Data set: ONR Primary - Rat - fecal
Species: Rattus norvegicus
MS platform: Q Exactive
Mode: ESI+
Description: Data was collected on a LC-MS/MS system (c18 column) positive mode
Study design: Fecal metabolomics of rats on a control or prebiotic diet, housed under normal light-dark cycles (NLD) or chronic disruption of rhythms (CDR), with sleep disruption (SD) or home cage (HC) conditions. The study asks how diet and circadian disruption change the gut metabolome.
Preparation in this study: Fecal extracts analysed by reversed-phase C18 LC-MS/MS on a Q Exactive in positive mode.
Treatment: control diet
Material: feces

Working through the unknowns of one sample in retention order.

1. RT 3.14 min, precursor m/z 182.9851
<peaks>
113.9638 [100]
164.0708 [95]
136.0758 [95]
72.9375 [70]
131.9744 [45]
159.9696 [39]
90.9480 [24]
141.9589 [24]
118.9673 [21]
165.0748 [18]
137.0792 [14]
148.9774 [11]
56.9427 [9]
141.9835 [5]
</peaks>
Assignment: Reads as iron adduct ion (FeC5H7N2O2+). This scan alone may not settle the call. (p = 0.92)

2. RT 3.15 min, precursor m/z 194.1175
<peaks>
194.1177 [100] precursor
135.0441 [62] C8H7O2+ (loss of C3H9N)
58.0657 [21] C3H8N+ (loss of C8H8O2)
111.9685 [11]
71.9523 [8]
129.9791 [4]
112.9786 [4]
136.0475 [4]
130.9890 [2]
107.0493 [2]
93.0703 [1]
70.9422 [1]
148.1194 [1]
148.9780 [1]
</peaks>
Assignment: Likely formula C11H16NO2 ([M]+, ion C11H16NO2+). (p = 0.80).
Candidates for C11H16NO2 [M]+, with the chance of each: (4-carboxyphenyl)methyl-trimethylazanium, C[N+](C)(C)Cc1ccc(C(=O)O)cc1, p=48% | (3-carboxyphenyl)methyl-trimethylazanium, C[N+](C)(C)Cc1cccc(C(=O)O)c1, p=3% | not listed, p=49%

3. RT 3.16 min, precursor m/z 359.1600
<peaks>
359.1581 [100] precursor
204.0633 [45] C9H11NNaO3+ (loss of C8H13NO2)
86.0966 [19] C5H12N+
206.0428 [9] C8H9NNaO4+ (loss of C9H15NO)
84.0810 [6] C5H10N+
130.0666 [4]
90.0226 [4]
</peaks>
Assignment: Ion formula probably C17H24N2NaO5+. (p = 0.62)

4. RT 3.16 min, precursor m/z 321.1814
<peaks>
196.0971 [100] C10H14NO3+ (loss of C7H11NO)
321.1781 [37] precursor
126.0916 [21] C7H12NO+ (loss of C10H13NO3)
146.0609 [16] C9H8NO+ (loss of C8H17NO3)
178.0868 [10] C10H12NO2+ (loss of C7H13NO2)
84.0811 [9] C5H10N+
83.0856 [8] C6H11+
303.1650 [6]
168.1025 [6] C9H14NO2+ (loss of C8H11NO2)
261.1590 [6] C15H21N2O2+ (loss of C2H4O2)
307.0834 [6]
108.0809 [5] C7H10N+
136.0756 [5] C8H10NO+ (loss of C9H15NO3)
221.0721 [5]
</peaks>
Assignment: Ion formula probably C17H25N2O4+. (p = 0.81)

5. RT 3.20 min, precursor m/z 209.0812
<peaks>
84.9598 [100]
177.0549 [69] C10H9O3+ (loss of CH4O)
55.0184 [65] C3H3O+ (loss of C8H10O3)
209.0803 [53] precursor
149.0601 [52] C9H9O2+ (loss of C2H4O2)
191.0707 [44] C11H11O3+ (loss of H2O)
145.0286 [36] C9H5O2+ (loss of C2H8O2)
121.0651 [29] C8H9O+ (loss of C3H4O3)
143.9971 [26]
131.0491 [22] C9H7O+ (loss of C2H6O3)
102.9704 [17]
153.0546 [17] C8H9O3+ (loss of C3H4O)
103.0543 [16] C8H7+ (loss of C3H6O4)
125.9863 [14]
</peaks>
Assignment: The ion is C11H13O4+. (p = 1.00)

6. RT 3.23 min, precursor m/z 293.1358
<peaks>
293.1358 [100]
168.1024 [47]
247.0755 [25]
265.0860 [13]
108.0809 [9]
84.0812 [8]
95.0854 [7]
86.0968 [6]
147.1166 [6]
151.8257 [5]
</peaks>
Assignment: Fragments with one fitting formula: 147.1166 C11H15+, 108.0809 C7H10N+, 95.0854 C7H11+, 86.0968 C5H12N+, 84.0812 C5H10N+. Often a marker: 84.0812 (lysine or pipecolate immonium); isomers are possible.

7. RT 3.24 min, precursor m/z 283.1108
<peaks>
206.0813 [100] C11H12NO3+ (loss of C2H7NS)
107.0492 [86] C7H7O+ (loss of C6H12N2O2S)
149.0744 [65] C5H13N2OS+ (loss of C8H6O2)
261.0424 [65]
136.0757 [38] C8H10NO+ (loss of C5H9NO2S)
283.1102 [30] precursor
72.0448 [20] C3H6NO+
164.0709 [11] C9H10NO2+ (loss of C4H9NOS)
131.0635 [11] C5H11N2S+ (loss of C8H8O3)
102.0373 [10] C4H8NS+ (loss of C9H11NO3)
132.0474 [8] C5H10NOS+ (loss of C8H9NO2)
237.0906 [7]
78.0374 [7] C2H8NS+
187.0052 [6]
</peaks>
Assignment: Likely formula C13H18N2O3S ([M+H]+, ion C13H19N2O3S+). Class: Carboxylic acids and derivatives. (p = 0.90).
Candidates for C13H18N2O3S [M+H]+, with the chance of each: O=C(CCNC(=O)Cc1ccc(O)cc1)NCCS (in silico), p=19% | not listed, p=81%

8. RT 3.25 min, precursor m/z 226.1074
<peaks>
226.1078 [100] precursor
126.0551 [57] C6H8NO2+ (loss of C5H8O2)
101.0599 [23] C5H9O2+ (loss of C6H7NO2)
55.0547 [16] C4H7+ (loss of C7H9NO4)
83.0493 [5] C5H7O+ (loss of C6H9NO3)
84.9601 [3]
211.1953 [2]
188.8016 [2]
53.0096 [2]
69.9772 [2]
</peaks>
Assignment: Ion formula probably C11H16NO4+. (p = 0.63).
Candidates for C11H15NO4 [M+H]+, with the chance of each: 5-(3-hydroxy-2-methyl-4-oxo-1-pyridinyl)pentanoic acid, Cc1c(O)c(=O)ccn1CCCCC(=O)O, p=35% | not listed, p=65%

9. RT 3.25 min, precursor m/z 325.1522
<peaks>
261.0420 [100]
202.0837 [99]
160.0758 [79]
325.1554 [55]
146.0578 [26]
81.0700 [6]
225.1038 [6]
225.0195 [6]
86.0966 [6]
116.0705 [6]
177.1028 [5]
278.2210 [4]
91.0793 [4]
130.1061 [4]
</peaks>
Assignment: Fragments with one fitting formula: 116.0705 C5H10NO2+, 86.0966 C5H12N+, 81.0700 C6H9+.

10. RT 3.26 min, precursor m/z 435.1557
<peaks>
435.1559 [100] precursor
84.0808 [9] C5H10N+
273.0748 [8] C13H14NaO5+ (loss of C6H14N2OS)
136.0782 [6]
344.9240 [6]
70.0655 [6] C4H8N+
114.0912 [5] C6H12NO+
86.0966 [5] C5H12N+
</peaks>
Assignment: Likely formula C19H28N2O6S ([M+Na]+, ion C19H28N2NaO6S+). This scan alone may not settle the call. (p = 0.83).
Candidates for C19H28N2O6S [M+Na]+, with the chance of each: CC(C)(CO)C(O)C(=O)NCCC(=O)NCCSC(=O)C(O)c1ccccc1 (in silico), p=13% | CC(C)(CO)C(O)C(=O)NCCC(=O)NCCSC(=O)Cc1ccc(O)cc1 (in silico), p=4% | not listed, p=83%

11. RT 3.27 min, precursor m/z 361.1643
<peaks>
287.1642 [100] C18H23O3+ (loss of C2H2O3)
170.0602 [92]
259.1692 [53] C17H23O2+ (loss of C3H2O4)
215.1796 [40] C16H23+ (loss of C4H2O6)
333.1703 [31] C19H25O5+ (loss of CO)
121.1015 [21] C9H13+
305.1736 [20] C18H25O4+ (loss of C2O2)
213.1641 [20] C16H21+ (loss of C4H4O6)
171.0638 [20]
81.0701 [19] C6H9+
95.0857 [17] C7H11+
261.1855 [16] C17H25O2+ (loss of C3O4)
93.0700 [13] C7H9+
241.1581 [11] C17H21O+ (loss of C3H4O5)
</peaks>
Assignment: Likely formula C20H24O6 ([M+H]+, ion C20H25O6+). This scan alone may not settle the call. (p = 0.73)

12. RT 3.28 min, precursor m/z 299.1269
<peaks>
281.1172 [100] C18H17O3+ (loss of H2O)
263.1069 [79] C18H15O2+ (loss of 2 H2O)
107.0492 [79] C7H7O+ (loss of C11H12O3)
133.0648 [38] C9H9O+ (loss of C9H10O3)
187.0759 [32] C12H11O2+ (loss of C6H8O2)
126.0918 [31]
145.0648 [29] C10H9O+ (loss of C8H10O3)
161.0602 [14] C10H9O2+ (loss of C8H10O2)
253.1951 [8]
239.1074 [6] C16H15O2+ (loss of C2H4O2)
205.0855 [6] C12H13O3+ (loss of C6H6O)
197.1330 [5] C15H17+ (loss of C3H2O4)
199.1230 [5]
221.0961 [5] C16H13O+ (loss of C2H6O3)
</peaks>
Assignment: [M+H]+ of C18H18O4; probably Enterolactone, O=C1OCC(Cc2cccc(O)c2)C1Cc1cccc(O)c1 or a near isomer. Class: Furanoid lignans. (p = 0.72).
Candidates for C18H18O4 [M+H]+, with the chance of each: Enterolactone, O=C1OCC(Cc2cccc(O)c2)C1Cc1cccc(O)c1, p=43% | not listed, p=57%

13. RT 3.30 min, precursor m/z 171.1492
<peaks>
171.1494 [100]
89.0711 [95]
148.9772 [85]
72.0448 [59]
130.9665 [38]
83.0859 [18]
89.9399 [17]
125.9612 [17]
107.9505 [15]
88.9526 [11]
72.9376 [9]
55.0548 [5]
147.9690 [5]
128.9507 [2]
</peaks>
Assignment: Tentatively 3-Cyclohexyl-1,1-dimethylurea, CN(C)C(=O)NC1CCCCC1 (C9H18N2O, [M+H]+).

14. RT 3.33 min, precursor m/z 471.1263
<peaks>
471.1264 [100] precursor
110.0713 [60]
156.0774 [26]
185.0427 [19] C6H10NaO5+
351.0692 [18] C14H16NaO9+ (loss of C8H8O)
309.0741 [11] C16H14NaO5+ (loss of C6H10O5)
424.3177 [8]
221.8119 [5]
345.1474 [5]
466.3487 [5]
84.0808 [5]
218.9095 [5]
70.0661 [5]
134.1200 [5]
</peaks>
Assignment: Likely formula C22H24O10 ([M+Na]+, ion C22H24NaO10+). This scan alone may not settle the call. (p = 0.80).
Candidates for C22H24O10 [M+Na]+, with the chance of each: Sakuranin, COc1cc2c(c(OC3OC(CO)C(O)C(O)C3O)c1)C(=O)CC(c1ccc(O)cc1)O2, p=33% | COc1cc(OC2OC(CO)C(O)C(O)C2O)c2c(O)c3c(cc2c1)CC(C)=COC3=O, p=7% | not listed, p=60%

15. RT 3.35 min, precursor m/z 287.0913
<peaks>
167.0340 [100] C8H7O4+ (loss of C8H8O)
287.0915 [98] precursor
147.0443 [73] C9H7O2+ (loss of C7H8O3)
119.0488 [7] C8H7O+ (loss of C8H8O4)
185.0454 [6] C8H9O5+ (loss of C8H6)
84.0811 [4]
149.0033 [4]
79.8782 [4]
95.0316 [3]
90.0137 [3]
55.0550 [3]
80.1056 [3]
</peaks>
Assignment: [M+H]+ of C16H14O5, probably Sakuranetin, COc1cc(O)c2c(c1)OC(c1ccc(O)cc1)CC2=O. Class: Flavonoids. (p = 0.73).
Candidates for C16H14O5 [M+H]+, with the chance of each: Sakuranetin, COc1cc(O)c2c(c1)OC(c1ccc(O)cc1)CC2=O, p=73% | not listed, p=27%

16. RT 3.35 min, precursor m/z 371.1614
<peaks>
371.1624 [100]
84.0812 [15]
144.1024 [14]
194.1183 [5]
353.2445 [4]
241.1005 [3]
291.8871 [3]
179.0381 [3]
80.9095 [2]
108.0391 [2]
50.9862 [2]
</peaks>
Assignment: Fragments with one fitting formula: 144.1024 C7H14NO2+, 84.0812 C5H10N+. Often a marker: 84.0812 (lysine or pipecolate immonium); isomers are possible.

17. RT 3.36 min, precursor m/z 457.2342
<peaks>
206.1181 [100] C12H16NO2+
126.0916 [74] C7H12NO+
144.1018 [72] C7H14NO2+
291.1699 [55] C16H23N2O3+ (loss of C9H10O3)
309.1812 [48] C16H25N2O4+ (loss of C9H8O2)
107.0492 [33] C7H7O+
143.1183 [29] C7H15N2O+
125.1076 [24] C7H13N2+
457.2276 [19]
292.1534 [10] C16H22NO4+ (loss of C9H11NO2)
130.0868 [10] C6H12NO2+
407.3972 [6]
299.8928 [6]
70.0654 [5] C4H8N+
</peaks>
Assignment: Ion formula probably C25H33N2O6+. (p = 0.50).
Candidates for C25H32N2O6 [M+H]+, with the chance of each: O=C(O)CCCN(CCCNC(=O)CCc1ccc(O)cc1)C(=O)CCc1ccc(O)cc1 (in silico), p=12% | not listed, p=88%

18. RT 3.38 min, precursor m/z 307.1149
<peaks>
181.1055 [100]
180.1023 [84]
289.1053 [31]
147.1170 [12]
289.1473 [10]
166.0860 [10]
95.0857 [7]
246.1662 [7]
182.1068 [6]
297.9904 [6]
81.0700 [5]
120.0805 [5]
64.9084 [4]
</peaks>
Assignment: Ion formula probably C14H20NaO6+. This scan alone may not settle the call.

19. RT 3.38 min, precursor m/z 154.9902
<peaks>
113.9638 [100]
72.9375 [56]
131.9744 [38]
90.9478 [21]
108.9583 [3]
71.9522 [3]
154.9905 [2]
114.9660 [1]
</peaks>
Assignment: Reads as inorganic or metal-containing ion. (p = 0.80)

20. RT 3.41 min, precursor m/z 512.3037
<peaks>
335.2370 [100] C24H31O+ (loss of C3H15NO5S)
124.0429 [90] C3H10NO2S+
206.0844 [69] C8H16NO3S+
458.2716 [23] C27H40NO3S+ (loss of 3 H2O)
261.1642 [12] C20H21+
317.2254 [11] C24H29+ (loss of C3H17NO6S)
336.2401 [9]
209.1335 [8] C16H17+
253.1586 [7] C18H21O+
81.0702 [6] C6H9+
276.8125 [6]
474.3605 [6]
227.1438 [6] C16H19O+
197.9891 [5]
</peaks>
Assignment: Likely formula C27H45NO6S ([M+H]+, ion C27H46NO6S+). Class: Steroids and steroid derivatives. (p = 0.87).
Candidates for C27H45NO6S [M+H]+, with the chance of each: CC(CCC(=O)NCCS(C)(=O)=O)C1CCC2C3C(=O)CC4CC(O)CCC4(C)C3CC(O)C12C (in silico), p=18% | not listed, p=82%

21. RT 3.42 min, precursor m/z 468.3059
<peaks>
156.0768 [100] C6H10N3O2+
110.0714 [61] C5H8N3+
89.0599 [11]
468.3093 [9] precursor
84.0807 [8] C5H10N+
</peaks>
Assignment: Ion formula probably C24H42N3O6+. Class: Carboxylic acids and derivatives. This scan alone may not settle the call. (p = 0.90)

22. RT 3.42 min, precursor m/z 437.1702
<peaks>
378.0978 [100] C21H16NO6+ (loss of C3H9N)
420.1440 [93] C24H22NO6+ (loss of NH3)
72.0811 [76] C4H10N+
437.1698 [60] precursor
349.0724 [24] C20H13O6+ (loss of C4H12N2)
114.0914 [13] C6H12NO+
70.0657 [8] C4H8N+
424.9776 [7]
379.1028 [7]
81.0702 [7] C6H9+
401.3286 [7]
178.0861 [6] C10H12NO2+
</peaks>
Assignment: Ion formula probably C24H25N2O6+. (p = 0.82)

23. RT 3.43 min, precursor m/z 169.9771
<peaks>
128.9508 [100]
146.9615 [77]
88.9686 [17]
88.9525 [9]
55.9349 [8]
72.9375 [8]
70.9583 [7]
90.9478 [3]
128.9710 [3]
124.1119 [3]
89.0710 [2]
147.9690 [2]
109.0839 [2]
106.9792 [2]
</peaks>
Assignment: Reads as inorganic or metal-containing ion. (p = 0.80)

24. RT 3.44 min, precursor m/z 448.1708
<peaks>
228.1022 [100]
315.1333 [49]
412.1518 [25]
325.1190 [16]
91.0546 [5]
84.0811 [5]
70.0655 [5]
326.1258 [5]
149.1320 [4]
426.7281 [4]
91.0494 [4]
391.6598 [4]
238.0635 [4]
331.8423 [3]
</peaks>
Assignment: Losses from the precursor: 2 H2O to 412.1518. Candidate ion formulas, none certain: C21H26N3O8+ (score 0.58, explains 73%); C19H31NO9P+ (score 0.10, explains 69%). The first would be C21H25N3O8 as [M+H]+. Under C21H26N3O8+: fragment formulas: 412.1518 C21H22N3O6+, 325.1190 C18H17N2O4+, 315.1333 C17H19N2O4+, 228.1022 C14H14NO2+, 149.1320 C11H17+, 91.0546 C7H7+, 84.0811 C5H10N+, 70.0655 C4H8N+.

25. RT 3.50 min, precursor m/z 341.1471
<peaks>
341.1480 [100] precursor
217.0714 [61] C10H12NNaO3+•
130.0655 [9] C9H8N+
176.0710 [6] C10H10NO2+ (loss of C7H12NNaO2)
126.0915 [4] C7H12NO+
105.0696 [3] C8H9+
55.0549 [3] C4H7+
313.1524 [3] C16H22N2NaO3+ (loss of CO)
129.0714 [3]
70.0656 [2]
</peaks>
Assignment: Ion formula probably C17H22N2NaO4+. This scan alone may not settle the call. (p = 0.73)

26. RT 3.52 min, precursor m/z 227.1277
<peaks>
126.0548 [100]
101.0599 [33] C5H9O2+ (loss of C7H10O2)
55.0548 [33] C4H7+ (loss of C8H12O4)
90.9766 [19]
83.0493 [17] C5H7O+ (loss of C7H12O3)
153.1275 [16] C10H17O+ (loss of C2H2O3)
191.1067 [13] C12H15O2+ (loss of 2 H2O)
163.1120 [11] C11H15O+ (loss of CH2O2 + H2O)
143.9967 [10]
127.0583 [10]
139.8516 [8]
181.1221 [8] C11H17O2+ (loss of CH2O2)
</peaks>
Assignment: Likely formula C12H18O4 ([M+H]+, ion C12H19O4+). (p = 0.75)

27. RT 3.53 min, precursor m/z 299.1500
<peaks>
299.1473 [100] precursor
107.0493 [62] C7H7O+ (loss of C8H16O5)
253.0870 [11]
189.0904 [8] C12H13O2+ (loss of C3H10O4)
109.0299 [7]
133.1018 [7] C10H13+ (loss of C5H10O6)
177.0534 [6]
135.9013 [6]
175.9389 [6]
58.9880 [5]
</peaks>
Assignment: Ion formula probably C15H23O6+. This scan alone may not settle the call. (p = 0.83)

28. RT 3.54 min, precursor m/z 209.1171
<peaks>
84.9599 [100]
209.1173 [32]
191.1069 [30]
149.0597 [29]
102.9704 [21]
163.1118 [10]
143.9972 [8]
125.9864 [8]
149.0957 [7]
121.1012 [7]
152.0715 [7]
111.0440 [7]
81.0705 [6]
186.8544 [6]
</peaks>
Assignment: The ion is C12H17O3+.

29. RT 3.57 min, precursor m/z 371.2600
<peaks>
353.2469 [100] C24H33O2+ (loss of H2O)
270.1980 [98] C19H26O+•
211.1482 [65] C16H19+ (loss of C8H16O3)
335.2366 [52] C24H31O+ (loss of 2 H2O)
252.1859 [42]
253.1937 [37]
271.2018 [31]
81.0698 [29] C6H9+
157.1005 [19] C12H13+
159.1165 [18] C12H15+
100.0753 [16]
101.0594 [16] C5H9O2+
169.1016 [14] C13H13+
95.0853 [14] C7H11+
</peaks>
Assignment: Likely formula C24H38O5 ([M+H-2H2O]+, ion C24H35O3+). Class: Steroids and steroid derivatives. (p = 0.75)
